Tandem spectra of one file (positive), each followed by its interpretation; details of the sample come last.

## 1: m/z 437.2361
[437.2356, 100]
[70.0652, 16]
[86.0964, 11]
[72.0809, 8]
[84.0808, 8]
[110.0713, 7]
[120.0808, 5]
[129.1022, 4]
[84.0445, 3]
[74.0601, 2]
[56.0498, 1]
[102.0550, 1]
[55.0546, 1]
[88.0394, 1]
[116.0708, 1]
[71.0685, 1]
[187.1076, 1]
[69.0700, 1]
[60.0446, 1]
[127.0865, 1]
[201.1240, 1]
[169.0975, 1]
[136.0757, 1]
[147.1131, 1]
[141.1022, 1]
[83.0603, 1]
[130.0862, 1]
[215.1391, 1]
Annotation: By mass alone: 129.1022 C6H13N2O+, 120.0808 C8H10N+, 116.0708 C5H10NO2+, 110.0713 C5H8N3+, 102.0550 C4H8NO2+, 88.0394 C3H6NO2+, 86.0964 C5H12N+, 84.0808 C5H10N+, 84.0445 C4H6NO+, 74.0601 C3H8NO+, 72.0809 C4H10N+, 70.0652 C4H8N+, 56.0498 C3H6N+, 55.0546 C4H7+. Often a marker: 120.0808 (phenylalanine immonium), 110.0713 (histidine immonium), 86.0964 (leucine or isoleucine immonium); isomers are possible. No confident formula. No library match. RT = 135 s

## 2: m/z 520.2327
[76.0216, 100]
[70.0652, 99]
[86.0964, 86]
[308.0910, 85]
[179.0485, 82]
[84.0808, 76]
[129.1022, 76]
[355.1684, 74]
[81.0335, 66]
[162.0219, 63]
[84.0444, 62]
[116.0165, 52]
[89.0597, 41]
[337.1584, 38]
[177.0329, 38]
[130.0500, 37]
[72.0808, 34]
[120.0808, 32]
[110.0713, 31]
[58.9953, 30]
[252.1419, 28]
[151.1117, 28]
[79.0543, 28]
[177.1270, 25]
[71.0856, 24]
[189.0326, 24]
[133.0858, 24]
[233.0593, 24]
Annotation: Tentative composition C22H38N3O9S+. Confidence 0.58. RT = 139 s.
Candidates for C22H37N3O9S [M+H]+, with the chance of each: CCCCCC(O)C(O)C=CC(CC=O)SCC(NC(=O)CCC(N)C(=O)O)C(=O)NCC(=O)O (in silico) (8%) | CCCCCC(O)C=CC(O)C(CC=O)SCC(NC(=O)CCC(N)C(=O)O)C(=O)NCC(=O)O (in silico) (3%) | other (89%)
Peak assignments: 58.9953 = C2H3S+ | 70.0652 = C4H8N+ | 71.0856 = C5H11+ | 72.0808 = C4H10N+ | 76.0216 = C2H6NS+ | 79.0543 = C6H7+ | 81.0335 = C5H5O+ | 84.0444 = C4H6NO+ | 84.0808 = C5H10N+ | 86.0964 = C5H12N+ | 89.0597 = C4H9O2+ | 110.0713 = C5H8N3+ | 116.0165 = C4H6NOS+ | 120.0808 = C8H10N+ | 129.1022 = C6H13N2O+ | 130.0500 = C5H8NO3+ | 133.0858 = C6H13O3+ | 151.1117 = C10H15O+ | 162.0219 = C5H8NO3S+ | 177.1270 = C12H17O+ | 252.1419 = C14H22NOS+ | 308.0910 = C10H18N3O6S+ | 337.1584 = C17H25N2O3S+ | 355.1684 = C17H27N2O4S+

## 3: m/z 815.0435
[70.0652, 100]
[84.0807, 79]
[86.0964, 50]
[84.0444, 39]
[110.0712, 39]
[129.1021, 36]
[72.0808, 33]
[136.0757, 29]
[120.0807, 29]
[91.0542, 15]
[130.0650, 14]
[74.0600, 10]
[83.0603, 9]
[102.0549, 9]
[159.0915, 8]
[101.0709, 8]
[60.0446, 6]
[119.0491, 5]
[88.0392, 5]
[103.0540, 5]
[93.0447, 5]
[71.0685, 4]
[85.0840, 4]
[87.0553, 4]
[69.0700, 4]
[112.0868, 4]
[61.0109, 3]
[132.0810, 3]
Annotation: By mass alone: 159.0915 C10H11N2+, 136.0757 C8H10NO+, 130.0650 C9H8N+, 129.1021 C6H13N2O+, 120.0807 C8H10N+, 110.0712 C5H8N3+, 103.0540 C8H7+, 102.0549 C4H8NO2+, 101.0709 C4H9N2O+, 91.0542 C7H7+, 88.0392 C3H6NO2+, 86.0964 C5H12N+, 84.0807 C5H10N+, 84.0444 C4H6NO+, 83.0603 C4H7N2+, 74.0600 C3H8NO+, 72.0808 C4H10N+, 70.0652 C4H8N+, 60.0446 C2H6NO+. Often a marker: 136.0757 (tyrosine immonium), 120.0807 (phenylalanine immonium), 110.0712 (histidine immonium); isomers are possible. No confident formula. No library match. RT = 150 s

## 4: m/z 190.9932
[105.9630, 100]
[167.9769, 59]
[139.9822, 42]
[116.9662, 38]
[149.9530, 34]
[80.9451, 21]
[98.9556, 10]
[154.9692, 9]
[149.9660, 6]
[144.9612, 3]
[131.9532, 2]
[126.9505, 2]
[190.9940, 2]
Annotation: Likely inorganic or metal-containing ion. Confidence 0.80. RT = 127 s

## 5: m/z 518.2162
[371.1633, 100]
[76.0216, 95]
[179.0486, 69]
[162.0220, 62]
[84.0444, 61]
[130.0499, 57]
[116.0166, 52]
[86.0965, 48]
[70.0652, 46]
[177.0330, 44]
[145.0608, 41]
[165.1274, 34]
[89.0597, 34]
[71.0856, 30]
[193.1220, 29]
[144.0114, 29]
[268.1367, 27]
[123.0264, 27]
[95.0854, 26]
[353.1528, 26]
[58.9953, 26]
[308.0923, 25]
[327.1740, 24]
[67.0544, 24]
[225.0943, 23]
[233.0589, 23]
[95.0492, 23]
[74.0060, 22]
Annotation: Ion C22H36N3O9S+, likely [M+H]+ of C22H35N3O9S; structure open. Likely class: Carboxylic acids and derivatives. Confidence 0.76. RT = 143 s.
Peak assignments: 58.9953 = C2H3S+ | 67.0544 = C5H7+ | 70.0652 = C4H8N+ | 71.0856 = C5H11+ | 74.0060 = C2H4NS+ | 76.0216 = C2H6NS+ | 84.0444 = C4H6NO+ | 86.0965 = C5H12N+ | 89.0597 = C4H9O2+ | 95.0492 = C6H7O+ | 95.0854 = C7H11+ | 116.0166 = C4H6NOS+ | 123.0264 = C7H7S+ | 130.0499 = C5H8NO3+ | 144.0114 = C5H6NO2S+ | 145.0608 = C5H9N2O3+ | 162.0220 = C5H8NO3S+ | 165.1274 = C11H17O+ | 193.1220 = C12H17O2+ | 225.0943 = C12H17O2S+ | 268.1367 = C14H22NO2S+ | 327.1740 = C16H27N2O3S+ | 353.1528 = C17H25N2O4S+ | 371.1633 = C17H27N2O5S+

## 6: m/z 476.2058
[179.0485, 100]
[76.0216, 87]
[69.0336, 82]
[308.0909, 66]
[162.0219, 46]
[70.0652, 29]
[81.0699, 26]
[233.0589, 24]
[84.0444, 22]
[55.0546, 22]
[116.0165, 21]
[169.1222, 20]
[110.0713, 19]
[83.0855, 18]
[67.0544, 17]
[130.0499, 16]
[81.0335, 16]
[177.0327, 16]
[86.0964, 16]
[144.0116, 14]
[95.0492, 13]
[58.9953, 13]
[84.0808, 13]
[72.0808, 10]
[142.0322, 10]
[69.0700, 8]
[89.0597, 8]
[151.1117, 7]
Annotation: Tentative composition C20H34N3O8S+. Likely class: Carboxylic acids and derivatives. Confidence 0.69. RT = 142 s.
Candidates for C20H33N3O8S [M+H]+, with the chance of each: CCCCCC1OC1C(CC=O)SCC(NC(=O)CCC(N)C(=O)O)C(=O)NCC(=O)O (in silico) (7%) | CCCCCC(O)C(C=CC=O)SCC(NC(=O)CCC(N)C(=O)O)C(=O)NCC(=O)O (in silico) (4%) | other (89%)
Peak assignments: 55.0546 = C4H7+ | 58.9953 = C2H3S+ | 67.0544 = C5H7+ | 69.0336 = C4H5O+ | 69.0700 = C5H9+ | 70.0652 = C4H8N+ | 72.0808 = C4H10N+ | 76.0216 = C2H6NS+ | 81.0335 = C5H5O+ | 81.0699 = C6H9+ | 83.0855 = C6H11+ | 84.0444 = C4H6NO+ | 84.0808 = C5H10N+ | 86.0964 = C5H12N+ | 89.0597 = C4H9O2+ | 95.0492 = C6H7O+ | 110.0713 = C5H8N3+ | 116.0165 = C4H6NOS+ | 130.0499 = C5H8NO3+ | 142.0322 = C6H8NOS+ | 144.0116 = C5H6NO2S+ | 151.1117 = C10H15O+ | 162.0219 = C5H8NO3S+ | 169.1222 = C10H17O2+ | 308.0909 = C10H18N3O6S+

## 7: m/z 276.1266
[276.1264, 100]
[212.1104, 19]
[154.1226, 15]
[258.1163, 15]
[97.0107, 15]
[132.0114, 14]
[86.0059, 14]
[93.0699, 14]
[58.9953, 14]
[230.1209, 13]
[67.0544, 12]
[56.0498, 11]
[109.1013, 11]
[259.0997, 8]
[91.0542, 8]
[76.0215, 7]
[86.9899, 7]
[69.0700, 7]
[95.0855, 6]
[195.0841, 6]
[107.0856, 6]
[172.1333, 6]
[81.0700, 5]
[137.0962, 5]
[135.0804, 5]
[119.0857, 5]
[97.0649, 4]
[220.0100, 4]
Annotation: Tentatively 2-(7-carboxyheptyl)-1,3-thiazolidine-4-carboxylic acid, O=C(O)CCCCCCCC1NC(C(=O)O)CS1 (C12H21NO4S, [M+H]+). Likely class: Carboxylic acids and derivatives. Confidence 0.67. RT = 137 s.
Candidates for C12H21NO4S [M+H]+, with the chance of each: 2-(7-carboxyheptyl)-1,3-thiazolidine-4-carboxylic acid, O=C(O)CCCCCCCC1NC(C(=O)O)CS1 (67%) | other (33%)
Peak assignments: 56.0498 = C3H6N+ | 58.9953 = C2H3S+ | 67.0544 = C5H7+ | 69.0700 = C5H9+ | 76.0215 = C2H6NS+ | 81.0700 = C6H9+ | 86.0059 = C3H4NS+ | 86.9899 = C3H3OS+ | 91.0542 = C7H7+ | 93.0699 = C7H9+ | 95.0855 = C7H11+ | 97.0107 = C5H5S+ | 97.0649 = C6H9O+ | 107.0856 = C8H11+ | 109.1013 = C8H13+ | 119.0857 = C9H11+ | 132.0114 = C4H6NO2S+ | 135.0804 = C9H11O+ | 137.0962 = C9H13O+ | 154.1226 = C9H16NO+ | 172.1333 = C9H18NO2+ | 195.0841 = C11H15OS+ | 212.1104 = C11H18NOS+ | 230.1209 = C11H20NO2S+ | 258.1163 = C12H20NO3S+ | 259.0997 = C12H19O4S+ | 276.1264 = precursor

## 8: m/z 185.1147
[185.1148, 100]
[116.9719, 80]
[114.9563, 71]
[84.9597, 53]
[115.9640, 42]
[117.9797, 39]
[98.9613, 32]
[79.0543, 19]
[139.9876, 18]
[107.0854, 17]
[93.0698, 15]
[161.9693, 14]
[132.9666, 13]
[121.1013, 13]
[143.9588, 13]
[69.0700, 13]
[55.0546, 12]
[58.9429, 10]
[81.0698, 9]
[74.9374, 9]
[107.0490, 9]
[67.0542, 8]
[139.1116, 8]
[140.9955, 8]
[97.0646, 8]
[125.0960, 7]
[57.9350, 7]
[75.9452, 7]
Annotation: Likely inorganic or metal-containing ion. This scan alone may not settle the call. Confidence 0.78. RT = 143 s

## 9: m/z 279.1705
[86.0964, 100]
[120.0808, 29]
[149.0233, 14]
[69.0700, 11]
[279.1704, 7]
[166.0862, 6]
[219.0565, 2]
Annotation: [M+H]+ of C15H22N2O3; a weak lead is H-Leu-Phe-OH, CC(C)CC(N)C(=O)NC(Cc1ccccc1)C(=O)O or something close to it. Likely class: Carboxylic acids and derivatives. Confidence 0.52. RT = 134 s.
Candidates for C15H22N2O3 [M+H]+, with the chance of each: H-Leu-Phe-OH, CC(C)CC(N)C(=O)NC(Cc1ccccc1)C(=O)O (52%) | H-Ile-Phe, CCC(C)C(N)C(=O)NC(Cc1ccccc1)C(=O)O (6%) | other (42%)
Peak assignments: 69.0700 = C5H9+ | 86.0964 = C5H12N+ | 120.0808 = C8H10N+ | 149.0233 = C8H5O3+ | 166.0862 = C9H12NO2+ | 279.1704 = precursor

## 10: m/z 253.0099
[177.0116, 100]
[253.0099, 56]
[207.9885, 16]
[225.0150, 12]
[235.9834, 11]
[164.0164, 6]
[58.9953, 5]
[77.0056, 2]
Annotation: Tentatively Oc1ccc2nc(C3=NC(O)CS3)sc2c1 (C10H8N2O2S2, [M+H]+). Likely class: Benzothiazoles. Confidence 0.63. RT = 142 s.
Candidates for C10H8N2O2S2 [M+H]+, with the chance of each: Oc1ccc2nc(C3=NC(O)CS3)sc2c1 (63%) | Oc1cccc2sc(C3=NC(O)CS3)nc12 (in silico) (3%) | other (34%)
Peak assignments: 58.9953 = C2H3S+ | 164.0164 = C8H6NOS+ | 177.0116 = C8H5N2OS+ | 207.9885 = C9H6NOS2+ | 225.0150 = C9H9N2OS2+ | 235.9834 = C10H6NO2S2+ | 253.0099 = precursor

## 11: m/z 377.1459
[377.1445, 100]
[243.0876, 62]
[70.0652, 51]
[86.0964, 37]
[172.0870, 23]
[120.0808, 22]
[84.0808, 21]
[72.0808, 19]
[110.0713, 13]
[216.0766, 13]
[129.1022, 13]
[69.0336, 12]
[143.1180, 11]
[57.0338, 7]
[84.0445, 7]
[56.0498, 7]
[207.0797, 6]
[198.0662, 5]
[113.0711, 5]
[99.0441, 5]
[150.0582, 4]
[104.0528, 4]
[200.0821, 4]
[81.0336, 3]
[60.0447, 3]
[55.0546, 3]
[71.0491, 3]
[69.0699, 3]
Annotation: [M+H]+ of C17H20N4O6, probably Riboflavin, Cc1cc2nc3c(=O)[nH]c(=O)nc-3n(CC(O)C(O)C(O)CO)c2cc1C. Likely class: Pteridines and derivatives. Confidence 0.88. RT = 133 s.
Candidates for C17H20N4O6 [M+H]+, with the chance of each: Riboflavin, Cc1cc2nc3c(=O)[nH]c(=O)nc-3n(CC(O)C(O)C(O)CO)c2cc1C (88%) | other (12%)
Peak assignments: 55.0546 = C4H7+ | 56.0498 = C3H6N+ | 57.0338 = C3H5O+ | 60.0447 = C2H6NO+ | 69.0336 = C4H5O+ | 69.0699 = C5H9+ | 70.0652 = C4H8N+ | 71.0491 = C4H7O+ | 72.0808 = C4H10N+ | 81.0336 = C5H5O+ | 84.0445 = C4H6NO+ | 84.0808 = C5H10N+ | 86.0964 = C5H12N+ | 99.0441 = C5H7O2+ | 110.0713 = C5H8N3+ | 113.0711 = C5H9N2O+ | 120.0808 = C8H10N+ | 129.1022 = C6H13N2O+ | 143.1180 = C7H15N2O+ | 172.0870 = C10H10N3+ | 198.0662 = C11H8N3O+ | 200.0821 = C11H10N3O+ | 207.0797 = C15H11O+ | 216.0766 = C11H10N3O2+ | 243.0876 = C12H11N4O2+ (*n1c2nc(=O)[nH]c(=O)c-2nc2cc(C)c(C)cc21) | 377.1445 = precursor

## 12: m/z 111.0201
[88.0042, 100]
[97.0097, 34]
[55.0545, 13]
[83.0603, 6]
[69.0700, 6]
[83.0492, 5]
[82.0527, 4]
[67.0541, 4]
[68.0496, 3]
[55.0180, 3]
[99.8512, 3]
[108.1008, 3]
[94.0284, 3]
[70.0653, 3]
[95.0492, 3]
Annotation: No confident formula. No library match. RT = 146 s

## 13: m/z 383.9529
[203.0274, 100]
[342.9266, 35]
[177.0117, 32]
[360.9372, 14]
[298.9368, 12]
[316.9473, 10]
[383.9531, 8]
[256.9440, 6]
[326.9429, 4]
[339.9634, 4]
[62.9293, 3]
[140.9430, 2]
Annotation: Likely inorganic or metal-containing ion. Confidence 0.80. RT = 145 s

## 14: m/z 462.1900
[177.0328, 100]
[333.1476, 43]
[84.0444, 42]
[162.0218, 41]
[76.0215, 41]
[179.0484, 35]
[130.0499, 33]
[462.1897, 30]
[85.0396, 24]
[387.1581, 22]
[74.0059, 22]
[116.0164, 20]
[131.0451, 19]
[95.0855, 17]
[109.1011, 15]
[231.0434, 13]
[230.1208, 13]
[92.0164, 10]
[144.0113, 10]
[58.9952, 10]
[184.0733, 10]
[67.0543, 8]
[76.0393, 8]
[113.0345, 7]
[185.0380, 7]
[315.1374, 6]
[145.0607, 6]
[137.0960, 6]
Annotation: Ion C19H32N3O8S+, likely [M+H]+ of C19H31N3O8S; structure open. Likely class: Carboxylic acids and derivatives. Confidence 0.86. RT = 142 s.
Candidates for C19H31N3O8S [M+H]+, with the chance of each: CCCCCC1OC(=O)CC1SCC(NC(=O)CCC(N)C(=O)O)C(=O)NCC(=O)O (in silico) (8%) | CCCCC=CC(CC(=O)O)SCC(NC(=O)CCC(N)C(=O)O)C(=O)NCC(=O)O (in silico) (3%) | other (89%)
Peak assignments: 58.9952 = C2H3S+ | 67.0543 = C5H7+ | 74.0059 = C2H4NS+ | 76.0215 = C2H6NS+ | 76.0393 = C2H6NO2+ | 84.0444 = C4H6NO+ | 85.0396 = C3H5N2O+ | 92.0164 = C2H6NOS+ | 95.0855 = C7H11+ | 109.1011 = C8H13+ | 113.0345 = C4H5N2O2+ | 116.0164 = C4H6NOS+ | 130.0499 = C5H8NO3+ | 131.0451 = C4H7N2O3+ | 137.0960 = C9H13O+ | 144.0113 = C5H6NO2S+ | 145.0607 = C5H9N2O3+ | 162.0218 = C5H8NO3S+ | 230.1208 = C11H20NO2S+ | 315.1374 = C14H23N2O4S+ | 333.1476 = C14H25N2O5S+ | 387.1581 = C17H27N2O6S+ | 462.1897 = precursor

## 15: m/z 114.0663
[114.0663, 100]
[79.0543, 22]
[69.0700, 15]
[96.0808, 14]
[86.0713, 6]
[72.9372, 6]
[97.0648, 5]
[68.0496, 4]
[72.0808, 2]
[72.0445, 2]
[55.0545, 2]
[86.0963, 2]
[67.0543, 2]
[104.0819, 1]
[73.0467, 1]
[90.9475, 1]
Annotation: The ion is C4H8N3O+. RT = 129 s

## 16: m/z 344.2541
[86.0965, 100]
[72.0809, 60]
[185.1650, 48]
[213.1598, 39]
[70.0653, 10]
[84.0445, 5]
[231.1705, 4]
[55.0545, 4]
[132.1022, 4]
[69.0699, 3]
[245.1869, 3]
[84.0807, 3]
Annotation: [M+H]+ of C17H33N3O4; a weak lead is Val-Leu-Ile, CCC(C)C(NC(=O)C(CC(C)C)NC(=O)C(N)C(C)C)C(=O)O or something close to it. Likely class: Polypeptides. Confidence 0.52. RT = 140 s.
Candidates for C17H33N3O4 [M+H]+, with the chance of each: Val-Ile-Ile, CCC(C)C(NC(=O)C(NC(=O)C(N)C(C)C)C(C)CC)C(=O)O (6%) | Val-Ile-Leu, CCC(C)C(NC(=O)C(N)C(C)C)C(=O)NC(CC(C)C)C(=O)O (4%) | Val-Leu-Ile, CCC(C)C(NC(=O)C(CC(C)C)NC(=O)C(N)C(C)C)C(=O)O (3%) | other (87%)
Peak assignments: 70.0653 = C4H8N+ | 72.0809 = C4H10N+ | 84.0445 = C4H6NO+ | 86.0965 = C5H12N+ | 185.1650 = C10H21N2O+ | 213.1598 = C11H21N2O2+ | 231.1705 = C11H23N2O3+

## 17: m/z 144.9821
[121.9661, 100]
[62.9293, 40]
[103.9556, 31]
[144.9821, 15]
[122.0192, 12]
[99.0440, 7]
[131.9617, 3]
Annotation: Likely inorganic or metal-containing ion. This scan alone may not settle the call. Confidence 0.78. RT = 144 s

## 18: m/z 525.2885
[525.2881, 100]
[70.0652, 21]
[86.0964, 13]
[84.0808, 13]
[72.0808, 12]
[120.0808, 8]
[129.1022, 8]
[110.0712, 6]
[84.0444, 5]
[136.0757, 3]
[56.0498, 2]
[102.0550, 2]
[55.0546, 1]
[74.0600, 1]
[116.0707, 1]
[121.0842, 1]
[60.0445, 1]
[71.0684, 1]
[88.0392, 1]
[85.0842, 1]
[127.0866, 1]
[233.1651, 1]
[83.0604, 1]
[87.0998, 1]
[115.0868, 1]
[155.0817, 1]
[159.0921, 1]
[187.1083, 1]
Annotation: By mass alone: 136.0757 C8H10NO+, 129.1022 C6H13N2O+, 120.0808 C8H10N+, 116.0707 C5H10NO2+, 110.0712 C5H8N3+, 102.0550 C4H8NO2+, 86.0964 C5H12N+, 84.0808 C5H10N+, 84.0444 C4H6NO+, 74.0600 C3H8NO+, 72.0808 C4H10N+, 70.0652 C4H8N+, 60.0445 C2H6NO+, 56.0498 C3H6N+, 55.0546 C4H7+. Often a marker: 120.0808 (phenylalanine immonium), 110.0712 (histidine immonium), 86.0964 (leucine or isoleucine immonium); isomers are possible. No confident formula. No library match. RT = 136 s

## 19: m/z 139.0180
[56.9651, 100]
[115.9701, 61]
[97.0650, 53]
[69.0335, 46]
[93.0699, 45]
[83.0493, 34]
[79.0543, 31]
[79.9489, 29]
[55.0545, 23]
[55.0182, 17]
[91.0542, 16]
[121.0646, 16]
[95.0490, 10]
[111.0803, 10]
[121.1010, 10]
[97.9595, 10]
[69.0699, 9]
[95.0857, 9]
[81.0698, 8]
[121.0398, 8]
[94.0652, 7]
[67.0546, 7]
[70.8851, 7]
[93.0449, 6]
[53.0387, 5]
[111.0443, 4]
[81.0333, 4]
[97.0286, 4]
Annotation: By mass alone: 93.0449 C5H5N2+. No confident formula. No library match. RT = 131 s

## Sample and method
Organism or sample type: Mus musculus
Acquired on: Q Exactive
Preparation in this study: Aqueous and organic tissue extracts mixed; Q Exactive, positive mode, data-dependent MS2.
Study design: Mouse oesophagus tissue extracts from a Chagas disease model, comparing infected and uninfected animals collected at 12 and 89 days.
Method: Q Exactive, positive mode, ddMS2
Material: oesophagus tissue
Extract: aqueous and organic extracts mixed
Title: Mice GIMap Oesophagus Positive
Repository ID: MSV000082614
